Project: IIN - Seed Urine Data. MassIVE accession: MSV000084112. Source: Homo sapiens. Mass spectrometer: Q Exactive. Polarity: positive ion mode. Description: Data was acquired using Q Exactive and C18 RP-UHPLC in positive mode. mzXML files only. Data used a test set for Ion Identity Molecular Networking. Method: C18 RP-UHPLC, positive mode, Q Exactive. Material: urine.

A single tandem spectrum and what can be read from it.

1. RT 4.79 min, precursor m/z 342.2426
60.081 79 (C3H10N+) | 81.070 65 (C6H9+) | 85.028 999 (C4H5O2+) | 93.070 46 (C7H9+) | 95.085 70 (C7H11+) | 97.101 60 (C7H13+) | 107.086 77 (C8H11+) | 109.101 40 |
119.085 35 | 121.101 355 (C9H13+) | 123.117 61 (C9H15+) | 133.101 66 (C10H13+) | 135.117 61 (C10H15+) | 144.101 41 (C7H14NO2+) | 147.116 52 (C11H15+) | 149.132 39 |
163.148 67 (C12H19+) | 193.122 30 | 255.211 76 (C19H27+) | 283.188 111 | 301.215 53 (C20H29O2+)
What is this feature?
Tentative composition C22H32NO2+. Another ion of the same compound would help confirm this. Confidence 0.83.
